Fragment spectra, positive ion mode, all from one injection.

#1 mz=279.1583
(81.0699,34) C6H9+;
(93.0697,39) C7H9+;
(95.0856,34) C7H11+;
(99.0441,30) C5H7O2+;
(105.0700,30) C8H9+;
(107.0856,32) C8H11+;
(109.0648,50) C7H9O+;
(111.0803,32) C7H11O+;
(119.0854,32) C9H11+;
(123.0800,30);
(124.0869,45);
(125.0597,31) C7H9O2+;
(135.0802,45);
(149.0959,45) C10H13O+;
(163.1119,37) C11H15O+;
(204.0437,76);
(261.1492,34) C16H21O3+ loss of H2O;
(279.1581,100) C16H23O4+ precursor
-> Ion C16H23O4+, likely [M+H]+ of C16H22O4; structure open. (p = 0.84). Elutes at 214 s.

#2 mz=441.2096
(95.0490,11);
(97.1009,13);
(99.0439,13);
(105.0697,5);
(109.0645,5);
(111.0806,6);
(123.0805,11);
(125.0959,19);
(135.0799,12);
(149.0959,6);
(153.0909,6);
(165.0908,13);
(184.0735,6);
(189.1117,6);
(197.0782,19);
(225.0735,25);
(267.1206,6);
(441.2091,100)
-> Low-mass fragments fit 149.0959 C10H13O+, 111.0806 C7H11O+, 109.0645 C7H9O+, 105.0697 C8H9+, 99.0439 C5H7O2+, 97.1009 C7H13+, 95.0490 C6H7O+. Formula candidates: C20H34NaO9+ (score 0.11, explains 100%). Elutes at 225 s.

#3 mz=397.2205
(69.0338,6) C4H5O+;
(71.0494,7) C4H7O+;
(81.0700,10) C6H9+;
(93.0698,11) C7H9+;
(95.0492,6) C6H7O+;
(95.0855,11) C7H11+;
(99.0441,13) C5H7O2+;
(107.0855,6) C8H11+;
(109.0648,14) C7H9O+;
(109.1013,10) C8H13+;
(121.1010,10);
(123.0802,10);
(125.0959,42);
(126.0998,21);
(127.1117,12) C8H15O+;
(149.0958,6) C10H13O+;
(209.1168,33) C12H17O3+;
(397.2220,100) C21H33O7+ precursor
-> Best ion formula, uncertain: C21H33O7+. (p = 0.63). Elutes at 216 s.

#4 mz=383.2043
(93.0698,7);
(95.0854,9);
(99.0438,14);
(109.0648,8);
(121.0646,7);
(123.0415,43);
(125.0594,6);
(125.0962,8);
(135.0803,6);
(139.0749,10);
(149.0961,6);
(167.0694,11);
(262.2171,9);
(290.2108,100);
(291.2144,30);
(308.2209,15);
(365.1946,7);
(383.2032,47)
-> Low-mass fragments fit 149.0961 C10H13O+, 125.0594 C7H9O2+, 121.0646 C8H9O+, 109.0648 C7H9O+, 99.0438 C5H7O2+, 95.0854 C7H11+, 93.0698 C7H9+. Elutes at 225 s.

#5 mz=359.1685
(55.0547,22) C4H7+;
(67.0545,15) C5H7+;
(81.0700,16) C6H9+;
(83.0856,26) C6H11+;
(87.0440,85) C4H7O2+;
(97.1011,92) C7H13+;
(107.0854,34) C8H11+;
(109.0647,14) C7H9O+;
(115.0388,43) C5H7O3+;
(125.0959,100);
(135.0803,22);
(163.1118,14) C11H15O+;
(171.1012,15) C9H15O3+;
(189.1118,69) C9H17O4+;
(189.1273,33) C13H17O+;
(227.1274,29) C12H19O4+;
(245.1376,21) C12H21O5+;
(359.1733,27) C17H27O8+ precursor
-> Best ion formula, uncertain: C17H27O8+. Elutes at 225 s.

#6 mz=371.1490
(81.0700,22) C6H9+;
(93.0697,14) C7H9+;
(95.0853,24) C7H11+;
(97.0643,7) C6H9O+;
(99.0441,15) C5H7O2+;
(105.0700,7) C8H9+;
(109.0648,19) C7H9O+;
(121.0644,8) C8H9O+;
(123.0440,9) C7H7O2+;
(123.0802,28);
(125.0961,14);
(167.0701,100) C9H11O3+;
(175.0751,49) C11H11O2+;
(191.0699,58) C11H11O3+;
(199.0748,8) C13H11O2+;
(219.0652,19) C12H11O4+;
(307.0960,8) C19H15O4+ loss of C2H8O2;
(339.1236,21) C20H19O5+ loss of CH4O
-> Best ion formula, uncertain: C21H23O6+. (p = 0.81). Elutes at 213 s.

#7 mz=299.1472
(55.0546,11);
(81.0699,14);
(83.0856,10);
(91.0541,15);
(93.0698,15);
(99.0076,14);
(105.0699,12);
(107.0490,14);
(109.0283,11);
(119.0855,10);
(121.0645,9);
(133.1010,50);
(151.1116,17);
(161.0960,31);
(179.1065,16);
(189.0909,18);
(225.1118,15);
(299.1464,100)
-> Precursor loses C6H12O6 to 119.0855. Low-mass fragments fit 151.1116 C10H15O+, 133.1010 C10H13+, 121.0645 C8H9O+, 119.0855 C9H11+, 109.0283 C6H5O2+, 107.0490 C7H7O+, 105.0699 C8H9+, 99.0076 C4H3O3+, 93.0698 C7H9+, 91.0541 C7H7+, 83.0856 C6H11+, 81.0699 C6H9+, 55.0546 C4H7+. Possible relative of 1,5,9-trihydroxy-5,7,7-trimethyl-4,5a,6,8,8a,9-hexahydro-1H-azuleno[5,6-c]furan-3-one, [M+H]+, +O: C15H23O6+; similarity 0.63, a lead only. Elutes at 211 s.

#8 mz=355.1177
(81.0700,11) C6H9+;
(95.0854,11) C7H11+;
(97.0648,11) C6H9O+;
(99.0439,13) C5H7O2+;
(107.0854,16) C8H11+;
(109.0647,13) C7H9O+;
(119.0854,10) C9H11+;
(123.0803,11);
(125.0595,6) C7H9O2+;
(125.0960,23);
(135.0808,9);
(137.0596,10) C8H9O2+;
(203.0345,22) C11H7O4+;
(240.1595,10);
(271.0960,25) C16H15O4+ loss of C4H4O2;
(281.0797,18) C17H13O4+ loss of C3H6O2;
(313.1063,79) C18H17O5+ loss of C2H2O;
(355.1176,100) C20H19O6+ precursor
-> Ion C20H19O6+, likely [M+H]+ of C20H18O6; structure open. (p = 0.75). Elutes at 215 s.

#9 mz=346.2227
(59.0496,100) C3H7O+;
(69.0701,36) C5H9+;
(71.0494,46) C4H7O+;
(83.0856,37) C6H11+;
(95.0490,38) C6H7O+;
(95.0854,40) C7H11+;
(99.0442,58) C5H7O2+;
(107.0853,95) C8H11+;
(111.0803,33) C7H11O+;
(123.0805,38);
(125.0960,72);
(135.0800,47);
(143.1066,37) C8H15O2+;
(149.0962,38) C10H13O+;
(161.0959,37) C11H13O+;
(163.1115,45) C11H15O+;
(191.0701,38);
(315.0862,33)
-> Best ion formula, uncertain: C17H32NO6+. This scan alone may not settle the call. (p = 0.76). Elutes at 213 s.

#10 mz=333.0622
(99.0441,19) C5H7O2+;
(105.0696,12) C8H9+;
(107.0854,17) C8H11+;
(109.0644,18) C7H9O+;
(119.0854,13) C9H11+;
(121.0646,12) C8H9O+;
(123.0802,15);
(133.1010,15) C10H13+;
(135.0802,14);
(145.1010,17);
(149.0957,13) C10H13O+;
(157.1010,13);
(161.0959,15);
(163.1115,20);
(165.0912,13) C10H13O2+;
(189.1265,13);
(315.1951,13);
(333.0620,100) C12H14N4NaO4S+ precursor
-> Best ion formula, uncertain: C12H14N4NaO4S+. This scan alone may not settle the call. (p = 0.82). Elutes at 219 s.

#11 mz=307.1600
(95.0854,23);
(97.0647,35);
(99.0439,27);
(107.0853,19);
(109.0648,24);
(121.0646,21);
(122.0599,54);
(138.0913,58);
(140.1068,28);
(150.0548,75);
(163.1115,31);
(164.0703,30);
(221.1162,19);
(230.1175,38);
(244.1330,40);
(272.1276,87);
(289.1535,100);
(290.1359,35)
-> Low-mass fragments fit 140.1068 C8H14NO+, 138.0913 C8H12NO+, 122.0599 C7H8NO+, 107.0853 C8H11+, 99.0439 C5H7O2+, 97.0647 C6H9O+, 95.0854 C7H11+. Elutes at 211 s.

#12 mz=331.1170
(93.0699,12) C7H9+;
(99.0439,15) C5H7O2+;
(107.0854,18) C8H11+;
(109.0646,12) C7H9O+;
(125.0959,14);
(133.1005,14) C10H13+;
(135.0801,13);
(137.0593,22) C8H9O2+;
(145.1010,14) C11H13+;
(151.0754,17) C9H11O2+;
(161.0960,14) C11H13O+;
(183.0800,15) C13H11O+;
(187.1116,13) C13H15O+;
(211.0751,13) C14H11O2+;
(225.0911,15) C15H13O2+;
(253.0849,20) C16H13O3+ loss of C2H6O3;
(313.1782,16);
(331.1171,100) C18H19O6+ precursor
-> Best ion formula, uncertain: C18H19O6+. (p = 0.77). Elutes at 224 s.

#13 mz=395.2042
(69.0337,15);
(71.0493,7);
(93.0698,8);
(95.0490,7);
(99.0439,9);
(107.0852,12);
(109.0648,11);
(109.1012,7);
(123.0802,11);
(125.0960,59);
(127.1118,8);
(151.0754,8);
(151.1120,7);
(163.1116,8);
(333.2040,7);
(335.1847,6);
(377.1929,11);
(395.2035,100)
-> Precursor loses C2H4O2 to 335.1847. Low-mass fragments fit 163.1116 C11H15O+, 151.1120 C10H15O+, 151.0754 C9H11O2+, 127.1118 C8H15O+, 109.1012 C8H13+, 109.0648 C7H9O+, 107.0852 C8H11+, 99.0439 C5H7O2+, 95.0490 C6H7O+, 93.0698 C7H9+, 71.0493 C4H7O+, 69.0337 C4H5O+. Formula candidates: C19H32NaO7+ (score 0.37, explains 100%). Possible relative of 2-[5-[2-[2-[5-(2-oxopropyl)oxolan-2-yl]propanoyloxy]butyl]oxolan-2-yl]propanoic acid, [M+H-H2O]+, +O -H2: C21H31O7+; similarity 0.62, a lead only. Elutes at 220 s.

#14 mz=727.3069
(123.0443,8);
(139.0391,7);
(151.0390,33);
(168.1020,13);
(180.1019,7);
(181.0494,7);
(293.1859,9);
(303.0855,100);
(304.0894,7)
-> Low-mass fragments fit 168.1020 C9H14NO2+, 139.0391 C7H7O3+, 123.0443 C7H7O2+. Elutes at 215 s.

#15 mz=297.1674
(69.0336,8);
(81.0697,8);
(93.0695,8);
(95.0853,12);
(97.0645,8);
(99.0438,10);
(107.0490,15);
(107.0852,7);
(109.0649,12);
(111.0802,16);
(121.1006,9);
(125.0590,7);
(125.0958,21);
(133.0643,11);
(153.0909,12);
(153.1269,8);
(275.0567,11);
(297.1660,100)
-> Low-mass fragments fit 153.1269 C10H17O+, 133.0643 C9H9O+, 111.0802 C7H11O+, 107.0852 C8H11+, 99.0438 C5H7O2+, 97.0645 C6H9O+, 95.0853 C7H11+, 93.0695 C7H9+, 81.0697 C6H9+, 69.0336 C4H5O+. Elutes at 223 s.

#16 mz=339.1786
(83.0492,20) C5H7O+;
(95.0855,28) C7H11+;
(99.0442,21) C5H7O2+;
(107.0490,20) C7H7O+;
(107.0855,21) C8H11+;
(109.0647,23) C7H9O+;
(111.0803,24) C7H11O+;
(123.0804,21);
(125.0597,23) C7H9O2+;
(125.0958,27);
(127.1117,22) C8H15O+;
(133.0644,18) C9H9O+;
(135.0802,19);
(149.0960,20) C10H13O+;
(153.0910,30) C9H13O2+;
(157.0645,19) C11H9O+;
(169.0861,19) C9H13O3+;
(339.1780,100) C18H27O6+ precursor
-> Best ion formula, uncertain: C18H27O6+. This ion alone may not settle the call. (p = 0.58). Elutes at 218 s.

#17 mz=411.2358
(71.0494,9) C4H7O+;
(81.0700,9) C6H9+;
(93.0699,15) C7H9+;
(95.0491,16) C6H7O+;
(95.0854,17) C7H11+;
(97.0647,8) C6H9O+;
(99.0438,19) C5H7O2+;
(107.0854,19) C8H11+;
(109.0645,18) C7H9O+;
(119.0854,9) C9H11+;
(121.0642,10) C8H9O+;
(123.0801,18);
(125.0960,21);
(149.0962,10) C10H13O+;
(153.0910,16) C9H13O2+;
(163.1116,8) C11H15O+;
(393.1844,8);
(411.2381,100) C22H35O7+ precursor
-> Best ion formula, uncertain: C22H35O7+. This ion alone may not settle the call. (p = 0.79). Elutes at 213 s.

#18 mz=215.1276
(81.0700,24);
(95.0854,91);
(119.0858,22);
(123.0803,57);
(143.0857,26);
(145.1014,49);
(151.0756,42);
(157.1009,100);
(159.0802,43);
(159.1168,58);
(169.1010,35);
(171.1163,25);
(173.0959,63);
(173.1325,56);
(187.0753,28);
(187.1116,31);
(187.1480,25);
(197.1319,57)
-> Ion formula C11H19O4+; adduct and structure open. This scan alone may not settle the call. Elutes at 220 s.

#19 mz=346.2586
(55.0547,6) C4H7+;
(60.0448,100) C2H6NO+;
(83.0855,6) C6H11+;
(93.0699,6) C7H9+;
(97.1012,10) C7H13+;
(99.0438,7) C5H7O2+;
(99.0804,8) C6H11O+;
(107.0854,6) C8H11+;
(125.0960,17);
(130.1224,17) C7H16NO+;
(135.0804,6);
(142.1226,11) C8H16NO+;
(160.1329,12) C8H18NO2+;
(189.1119,8) C9H17O4+;
(196.1324,8);
(211.1325,16);
(315.0850,9);
(346.2608,11) C18H36NO5+ precursor
-> Ion C18H36NO5+, likely [M+H]+ of C18H35NO5; structure open. This scan alone may not settle the call. (p = 0.71). Elutes at 217 s.

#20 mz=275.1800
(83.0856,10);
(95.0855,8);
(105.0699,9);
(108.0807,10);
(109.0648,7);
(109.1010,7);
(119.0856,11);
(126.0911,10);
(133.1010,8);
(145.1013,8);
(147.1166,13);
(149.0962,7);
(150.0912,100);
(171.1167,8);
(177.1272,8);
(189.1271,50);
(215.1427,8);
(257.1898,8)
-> Low-mass fragments fit 171.1167 C13H15+, 145.1013 C11H13+, 126.0911 C7H12NO+, 119.0856 C9H11+, 109.1010 C8H13+, 105.0699 C8H9+, 95.0855 C7H11+, 83.0856 C6H11+. Elutes at 220 s.

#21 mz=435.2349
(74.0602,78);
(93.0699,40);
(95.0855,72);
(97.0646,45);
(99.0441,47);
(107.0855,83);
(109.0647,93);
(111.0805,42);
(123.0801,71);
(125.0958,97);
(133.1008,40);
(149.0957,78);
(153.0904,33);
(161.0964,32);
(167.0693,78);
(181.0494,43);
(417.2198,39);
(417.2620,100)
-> Low-mass fragments fit 149.0957 C10H13O+, 133.1008 C10H13+, 111.0805 C7H11O+, 109.0647 C7H9O+, 107.0855 C8H11+, 99.0441 C5H7O2+, 97.0646 C6H9O+, 95.0855 C7H11+, 93.0699 C7H9+, 74.0602 C3H8NO+. Elutes at 221 s.

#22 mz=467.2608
(81.0702,2) C6H9+;
(97.0647,2) C6H9O+;
(107.0855,2) C8H11+;
(109.0647,3) C7H9O+;
(125.0960,2);
(165.0899,4) C10H13O2+;
(167.0696,2) C9H11O3+;
(225.1110,2) C12H17O4+;
(251.0892,4) C11H16NaO5+;
(251.1249,20) C12H20NaO4+;
(265.1409,2) C13H22NaO4+;
(295.1519,2) C14H24NaO5+;
(309.1665,10) C15H26NaO5+;
(335.1833,4) C17H28NaO5+;
(351.1776,14) C17H28NaO6+;
(409.2205,6);
(449.2545,7);
(467.2628,100) C23H40NaO8+ precursor
-> Best ion formula, uncertain: C23H40NaO8+. This scan alone may not settle the call. (p = 0.79). Elutes at 225 s.

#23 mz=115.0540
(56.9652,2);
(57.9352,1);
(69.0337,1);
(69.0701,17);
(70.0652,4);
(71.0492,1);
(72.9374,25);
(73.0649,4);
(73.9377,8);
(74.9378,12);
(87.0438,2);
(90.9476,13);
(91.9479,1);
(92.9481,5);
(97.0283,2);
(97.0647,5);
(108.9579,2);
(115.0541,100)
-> No confident match or formula. Elutes at 217 s.

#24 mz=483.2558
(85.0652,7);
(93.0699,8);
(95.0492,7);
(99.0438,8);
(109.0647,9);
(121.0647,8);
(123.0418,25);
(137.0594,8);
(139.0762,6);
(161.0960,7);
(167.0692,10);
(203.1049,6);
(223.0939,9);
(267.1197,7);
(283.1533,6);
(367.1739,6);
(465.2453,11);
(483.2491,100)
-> Precursor loses H2O to 465.2453. Low-mass fragments fit 121.0647 C8H9O+, 109.0647 C7H9O+, 99.0438 C5H7O2+, 95.0492 C6H7O+, 93.0699 C7H9+, 85.0652 C5H9O+. Elutes at 215 s.

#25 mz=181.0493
(65.0389,11) C5H5+;
(67.0545,9) C5H7+;
(79.0543,6) C6H7+;
(83.0491,9) C5H7O+ loss of C4H2O3;
(85.0284,9) C4H5O2+ loss of C5H4O2;
(93.0698,10) C7H9+ loss of C2O4;
(95.0490,6) C6H7O+ loss of C3H2O3;
(97.0647,8) C6H9O+ loss of C3O3;
(110.0361,5) C6H6O2+•;
(111.0803,12);
(121.1010,11);
(125.0595,6) C7H9O2+ loss of C2O2;
(135.0802,6);
(142.0259,9) C6H6O4+•;
(163.0753,6);
(163.1115,10);
(171.0650,10);
(181.0493,100) C9H9O4+ precursor
-> Ion formula C9H9O4+; adduct and structure open. (p = 1.00). Elutes at 211 s.

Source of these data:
Organism: Homo sapiens
Instrument: Q Exactive
Study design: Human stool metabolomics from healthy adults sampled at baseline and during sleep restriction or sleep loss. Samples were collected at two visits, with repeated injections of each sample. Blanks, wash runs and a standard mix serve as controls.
Run details: method: C18 reverse phase, positive mode, Q Exactive; extract: ethanol-water (9:1); treatment: sleep restriction/sleep loss; time: visit 1; material: stool
Study: ONR Primary - Stool
Keywords: metabolomics, GNPS, Humans, Sleep
